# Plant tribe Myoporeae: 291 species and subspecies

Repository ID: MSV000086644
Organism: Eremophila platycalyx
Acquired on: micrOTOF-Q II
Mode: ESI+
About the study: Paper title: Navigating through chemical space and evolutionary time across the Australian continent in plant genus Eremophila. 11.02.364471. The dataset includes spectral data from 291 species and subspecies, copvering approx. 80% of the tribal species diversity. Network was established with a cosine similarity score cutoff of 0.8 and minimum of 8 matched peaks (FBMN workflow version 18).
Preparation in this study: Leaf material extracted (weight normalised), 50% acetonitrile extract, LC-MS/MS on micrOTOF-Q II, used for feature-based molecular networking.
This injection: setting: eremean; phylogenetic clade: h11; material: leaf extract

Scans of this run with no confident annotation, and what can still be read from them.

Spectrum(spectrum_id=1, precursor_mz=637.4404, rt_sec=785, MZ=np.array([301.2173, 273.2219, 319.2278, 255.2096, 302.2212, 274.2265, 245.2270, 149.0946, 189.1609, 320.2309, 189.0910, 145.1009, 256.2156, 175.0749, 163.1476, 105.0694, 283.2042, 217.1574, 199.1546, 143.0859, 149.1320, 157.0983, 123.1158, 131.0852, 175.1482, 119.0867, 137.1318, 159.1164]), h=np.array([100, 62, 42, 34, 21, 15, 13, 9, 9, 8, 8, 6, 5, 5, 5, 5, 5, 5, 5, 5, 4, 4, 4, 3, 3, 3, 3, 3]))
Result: Ion formula probably C40H61O6+. A better scan would help confirm this.
Assigned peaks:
  105.0694 = C8H9+
  143.0859 = C11H11+
  145.1009 = C11H13+
  149.0946 = C10H13O+
  149.1320 = C11H17+
  163.1476 = C12H19+
  175.0749 = C11H11O2+
  189.0910 = C12H13O2+
  217.1574 = C15H21O+
  245.2270 = C18H29+
  255.2096 = C19H27+
  273.2219 = C19H29O+
  283.2042 = C20H27O+
  301.2173 = C20H29O2+
  319.2278 = C20H31O3+

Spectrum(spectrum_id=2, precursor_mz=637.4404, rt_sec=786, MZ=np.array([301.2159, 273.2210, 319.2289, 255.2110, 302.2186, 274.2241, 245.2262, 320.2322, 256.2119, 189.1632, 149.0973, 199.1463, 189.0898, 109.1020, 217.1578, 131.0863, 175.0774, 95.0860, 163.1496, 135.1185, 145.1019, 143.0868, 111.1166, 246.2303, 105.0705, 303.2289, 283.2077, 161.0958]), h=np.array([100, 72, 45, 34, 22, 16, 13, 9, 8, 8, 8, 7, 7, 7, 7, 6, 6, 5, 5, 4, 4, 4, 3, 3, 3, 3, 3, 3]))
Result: Ion formula probably C40H61O6+. A better scan would help confirm this.
Assigned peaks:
  95.0860 = C7H11+
  109.1020 = C8H13+
  131.0863 = C10H11+
  135.1185 = C10H15+
  149.0973 = C10H13O+
  163.1496 = C12H19+
  189.0898 = C12H13O2+
  189.1632 = C14H21+
  199.1463 = C15H19+
  217.1578 = C15H21O+
  245.2262 = C18H29+
  255.2110 = C19H27+
  273.2210 = C19H29O+
  301.2159 = C20H29O2+
  319.2289 = C20H31O3+

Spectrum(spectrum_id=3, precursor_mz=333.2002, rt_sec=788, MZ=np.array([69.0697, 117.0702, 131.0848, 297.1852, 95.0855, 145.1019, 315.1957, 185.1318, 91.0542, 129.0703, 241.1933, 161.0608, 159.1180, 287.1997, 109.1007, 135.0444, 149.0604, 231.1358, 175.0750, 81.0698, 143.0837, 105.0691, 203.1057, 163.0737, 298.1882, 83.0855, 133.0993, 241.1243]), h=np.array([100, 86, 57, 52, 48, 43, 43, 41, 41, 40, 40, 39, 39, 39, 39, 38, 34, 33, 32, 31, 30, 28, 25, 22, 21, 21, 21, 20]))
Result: Ion formula probably C18H30NaO4+. The call may need more than this one scan.
Assigned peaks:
  69.0697 = C5H9+
  81.0698 = C6H9+
  83.0855 = C6H11+
  91.0542 = C7H7+
  95.0855 = C7H11+
  109.1007 = C8H13+
  117.0702 = C9H9+
  129.0703 = C10H9+
  135.0444 = C8H7O2+
  145.1019 = C11H13+
  149.0604 = C9H9O2+
  159.1180 = C12H15+
  161.0608 = C10H9O2+
  175.0750 = C11H11O2+
  203.1057 = C11H16NaO2+
  287.1997 = C17H28NaO2+ loss of CH2O2
  315.1957 = C18H28NaO3+ loss of H2O

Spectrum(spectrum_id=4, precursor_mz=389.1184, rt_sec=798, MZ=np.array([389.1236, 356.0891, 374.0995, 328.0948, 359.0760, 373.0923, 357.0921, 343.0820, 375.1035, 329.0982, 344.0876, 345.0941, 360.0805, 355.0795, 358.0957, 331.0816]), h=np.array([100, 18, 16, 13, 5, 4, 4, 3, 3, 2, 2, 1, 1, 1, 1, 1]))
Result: Likely formula C20H20O8 ([M+H]+, ion C20H21O8+).
Assigned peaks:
  343.0820 = C18H15O7+ loss of C2H6O
  345.0941 = C18H17O7+ loss of C2H4O
  355.0795 = C19H15O7+ loss of CH6O
  359.0760 = C18H15O8+ loss of C2H6
  373.0923 = C19H17O8+ loss of CH4
  389.1236 = precursor

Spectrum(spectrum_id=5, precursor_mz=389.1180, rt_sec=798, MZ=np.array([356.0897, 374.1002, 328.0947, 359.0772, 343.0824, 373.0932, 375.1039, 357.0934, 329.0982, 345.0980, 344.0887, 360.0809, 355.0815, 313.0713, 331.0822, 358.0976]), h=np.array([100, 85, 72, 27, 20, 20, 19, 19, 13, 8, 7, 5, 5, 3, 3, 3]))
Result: Likely formula C20H20O8 ([M+H]+, ion C20H21O8+).
Assigned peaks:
  343.0824 = C18H15O7+ loss of C2H6O
  345.0980 = C18H17O7+ loss of C2H4O
  355.0815 = C19H15O7+ loss of CH6O
  359.0772 = C18H15O8+ loss of C2H6
  373.0932 = C19H17O8+ loss of CH4

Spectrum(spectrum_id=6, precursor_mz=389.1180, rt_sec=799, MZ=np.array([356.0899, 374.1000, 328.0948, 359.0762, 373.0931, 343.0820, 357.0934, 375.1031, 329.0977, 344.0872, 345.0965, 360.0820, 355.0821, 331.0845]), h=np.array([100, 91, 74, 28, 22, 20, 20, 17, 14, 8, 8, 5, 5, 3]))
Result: Likely formula C20H20O8 ([M+H]+, ion C20H21O8+).
Assigned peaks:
  343.0820 = C18H15O7+ loss of C2H6O
  345.0965 = C18H17O7+ loss of C2H4O
  355.0821 = C19H15O7+ loss of CH6O
  359.0762 = C18H15O8+ loss of C2H6
  373.0931 = C19H17O8+ loss of CH4

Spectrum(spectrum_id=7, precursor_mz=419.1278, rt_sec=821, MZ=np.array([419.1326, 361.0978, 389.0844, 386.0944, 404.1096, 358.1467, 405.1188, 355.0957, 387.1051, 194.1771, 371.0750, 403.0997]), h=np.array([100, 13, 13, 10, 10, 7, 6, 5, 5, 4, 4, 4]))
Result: Probably not a sample metabolite as such: iron adduct ion, FeC16H29NO8+.

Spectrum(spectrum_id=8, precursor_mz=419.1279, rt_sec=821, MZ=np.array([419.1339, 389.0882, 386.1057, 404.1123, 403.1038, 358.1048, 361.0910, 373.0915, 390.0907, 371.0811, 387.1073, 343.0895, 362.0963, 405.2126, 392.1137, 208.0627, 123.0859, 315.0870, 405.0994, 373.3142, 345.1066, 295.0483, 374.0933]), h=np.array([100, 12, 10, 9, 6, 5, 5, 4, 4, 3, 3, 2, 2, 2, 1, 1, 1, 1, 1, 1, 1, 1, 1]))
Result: Probably not a sample metabolite as such: iron adduct ion, FeC16H29NO8+.

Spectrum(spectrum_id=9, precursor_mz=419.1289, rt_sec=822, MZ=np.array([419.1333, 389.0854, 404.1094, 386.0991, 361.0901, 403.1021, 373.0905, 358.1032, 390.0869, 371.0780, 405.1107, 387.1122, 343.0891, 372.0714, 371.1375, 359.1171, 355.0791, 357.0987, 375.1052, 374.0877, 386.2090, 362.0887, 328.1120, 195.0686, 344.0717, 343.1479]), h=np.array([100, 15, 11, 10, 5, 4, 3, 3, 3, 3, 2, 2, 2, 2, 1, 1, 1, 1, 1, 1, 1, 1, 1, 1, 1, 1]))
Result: Probably not a sample metabolite as such: iron adduct ion, FeC16H29NO8+.

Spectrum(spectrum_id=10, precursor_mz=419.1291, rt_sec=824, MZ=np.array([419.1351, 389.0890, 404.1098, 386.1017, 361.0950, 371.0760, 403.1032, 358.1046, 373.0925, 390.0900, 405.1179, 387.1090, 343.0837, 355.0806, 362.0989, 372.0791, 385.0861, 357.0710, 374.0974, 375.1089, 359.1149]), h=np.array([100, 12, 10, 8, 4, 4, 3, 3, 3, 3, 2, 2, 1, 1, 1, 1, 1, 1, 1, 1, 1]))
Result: Probably not a sample metabolite as such: iron adduct ion, FeC16H29NO8+.

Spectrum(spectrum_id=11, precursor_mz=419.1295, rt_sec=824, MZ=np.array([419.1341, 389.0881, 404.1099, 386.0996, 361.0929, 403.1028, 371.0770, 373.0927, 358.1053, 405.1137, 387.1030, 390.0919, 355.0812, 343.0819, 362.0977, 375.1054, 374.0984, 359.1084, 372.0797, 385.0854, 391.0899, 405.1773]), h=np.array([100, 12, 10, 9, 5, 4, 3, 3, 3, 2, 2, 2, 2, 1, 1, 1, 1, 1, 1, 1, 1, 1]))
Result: Probably not a sample metabolite as such: iron adduct ion, FeC16H29NO8+.

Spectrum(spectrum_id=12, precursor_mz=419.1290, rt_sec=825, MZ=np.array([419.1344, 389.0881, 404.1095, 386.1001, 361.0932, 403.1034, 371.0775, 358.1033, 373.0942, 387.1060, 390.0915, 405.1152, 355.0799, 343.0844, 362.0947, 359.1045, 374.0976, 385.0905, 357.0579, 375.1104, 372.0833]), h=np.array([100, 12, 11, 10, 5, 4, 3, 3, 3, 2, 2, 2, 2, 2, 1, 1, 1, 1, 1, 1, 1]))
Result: Probably not a sample metabolite as such: iron adduct ion, FeC16H29NO8+.

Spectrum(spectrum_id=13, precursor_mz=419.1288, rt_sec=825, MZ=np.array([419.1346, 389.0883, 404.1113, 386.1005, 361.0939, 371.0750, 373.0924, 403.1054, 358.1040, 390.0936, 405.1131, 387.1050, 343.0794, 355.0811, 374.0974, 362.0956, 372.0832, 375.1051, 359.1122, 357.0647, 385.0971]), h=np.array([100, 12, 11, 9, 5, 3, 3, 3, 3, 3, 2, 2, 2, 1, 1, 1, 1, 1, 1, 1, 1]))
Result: Probably not a sample metabolite as such: iron adduct ion, FeC16H29NO8+.

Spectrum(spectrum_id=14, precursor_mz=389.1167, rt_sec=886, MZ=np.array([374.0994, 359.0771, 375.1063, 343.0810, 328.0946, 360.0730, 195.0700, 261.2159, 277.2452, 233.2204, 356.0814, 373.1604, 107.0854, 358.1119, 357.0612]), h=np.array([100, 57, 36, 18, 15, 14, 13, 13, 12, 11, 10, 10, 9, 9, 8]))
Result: Likely metal adduct ion.

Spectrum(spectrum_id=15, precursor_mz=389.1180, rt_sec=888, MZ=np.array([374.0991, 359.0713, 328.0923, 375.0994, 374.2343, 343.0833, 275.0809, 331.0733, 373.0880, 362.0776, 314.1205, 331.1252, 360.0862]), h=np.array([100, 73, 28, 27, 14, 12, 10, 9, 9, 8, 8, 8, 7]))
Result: Likely metal adduct ion.

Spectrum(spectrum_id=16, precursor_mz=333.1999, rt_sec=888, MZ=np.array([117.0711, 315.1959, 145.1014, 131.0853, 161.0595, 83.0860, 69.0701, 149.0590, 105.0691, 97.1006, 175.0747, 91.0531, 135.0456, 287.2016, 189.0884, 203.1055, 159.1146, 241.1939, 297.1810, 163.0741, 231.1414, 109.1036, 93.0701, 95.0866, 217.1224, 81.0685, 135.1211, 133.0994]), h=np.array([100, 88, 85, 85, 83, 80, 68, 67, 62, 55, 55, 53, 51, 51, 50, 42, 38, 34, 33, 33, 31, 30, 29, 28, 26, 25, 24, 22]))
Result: Ion formula probably C18H30NaO4+. The call may need more than this one scan.
Assigned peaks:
  69.0701 = C5H9+
  83.0860 = C6H11+
  93.0701 = C7H9+
  95.0866 = C7H11+
  97.1006 = C7H13+
  117.0711 = C9H9+
  131.0853 = C10H11+
  135.0456 = C8H7O2+
  145.1014 = C11H13+
  161.0595 = C10H9O2+
  189.0884 = C10H14NaO2+
  203.1055 = C11H16NaO2+
  315.1959 = C18H28NaO3+ loss of H2O

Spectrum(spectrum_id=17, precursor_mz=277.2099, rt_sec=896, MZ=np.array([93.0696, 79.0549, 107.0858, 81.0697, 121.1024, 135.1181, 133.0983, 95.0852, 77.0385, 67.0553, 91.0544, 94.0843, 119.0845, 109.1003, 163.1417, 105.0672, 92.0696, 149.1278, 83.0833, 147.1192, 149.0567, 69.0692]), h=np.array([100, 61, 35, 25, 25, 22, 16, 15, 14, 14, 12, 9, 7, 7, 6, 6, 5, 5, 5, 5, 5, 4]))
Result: Ion formula probably C16H30NaO2+. A better scan would help confirm this.
Assigned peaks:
  67.0553 = C5H7+
  69.0692 = C5H9+
  77.0385 = C6H5+
  79.0549 = C6H7+
  81.0697 = C6H9+
  91.0544 = C7H7+
  93.0696 = C7H9+
  95.0852 = C7H11+
  107.0858 = C8H11+
  121.1024 = C9H13+
  135.1181 = C10H15+
  149.0567 = C7H10NaO2+

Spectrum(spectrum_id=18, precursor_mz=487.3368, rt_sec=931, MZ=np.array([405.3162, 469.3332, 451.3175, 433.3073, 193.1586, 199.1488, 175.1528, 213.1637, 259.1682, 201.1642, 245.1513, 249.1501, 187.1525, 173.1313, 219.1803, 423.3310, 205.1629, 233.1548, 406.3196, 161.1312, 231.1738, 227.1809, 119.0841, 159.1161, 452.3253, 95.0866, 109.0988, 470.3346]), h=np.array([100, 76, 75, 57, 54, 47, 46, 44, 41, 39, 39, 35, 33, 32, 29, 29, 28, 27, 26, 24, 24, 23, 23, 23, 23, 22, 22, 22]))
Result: Ion formula probably C30H47O5+.
Assigned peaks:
  95.0866 = C7H11+
  119.0841 = C9H11+
  159.1161 = C12H15+
  161.1312 = C12H17+
  173.1313 = C13H17+
  193.1586 = C13H21O+
  199.1488 = C15H19+
  201.1642 = C15H21+
  213.1637 = C16H21+
  227.1809 = C17H23+
  231.1738 = C16H23O+
  233.1548 = C15H21O2+
  245.1513 = C16H21O2+
  249.1501 = C15H21O3+
  259.1682 = C17H23O2+
  405.3162 = C29H41O+ loss of CH6O4
  433.3073 = C30H41O2+ loss of 3 H2O
  451.3175 = C30H43O3+ loss of 2 H2O
  469.3332 = C30H45O4+ loss of H2O

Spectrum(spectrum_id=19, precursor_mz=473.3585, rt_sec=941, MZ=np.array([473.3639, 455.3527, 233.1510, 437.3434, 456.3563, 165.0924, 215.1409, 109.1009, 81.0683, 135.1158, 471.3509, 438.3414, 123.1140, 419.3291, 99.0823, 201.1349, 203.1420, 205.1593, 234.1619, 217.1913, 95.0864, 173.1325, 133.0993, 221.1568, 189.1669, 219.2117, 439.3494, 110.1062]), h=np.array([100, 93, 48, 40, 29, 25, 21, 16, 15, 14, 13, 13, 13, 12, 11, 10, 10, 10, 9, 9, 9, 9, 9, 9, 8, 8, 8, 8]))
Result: Ion formula probably C30H49O4+.
Assigned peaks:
  81.0683 = C6H9+
  95.0864 = C7H11+
  109.1009 = C8H13+
  133.0993 = C10H13+
  135.1158 = C10H15+
  165.0924 = C10H13O2+
  173.1325 = C13H17+
  203.1420 = C14H19O+
  205.1593 = C14H21O+
  215.1409 = C15H19O+
  219.2117 = C16H27+
  233.1510 = C15H21O2+
  419.3291 = C30H43O+ loss of 3 H2O
  437.3434 = C30H45O2+ loss of 2 H2O
  455.3527 = C30H47O3+ loss of H2O
  473.3639 = precursor
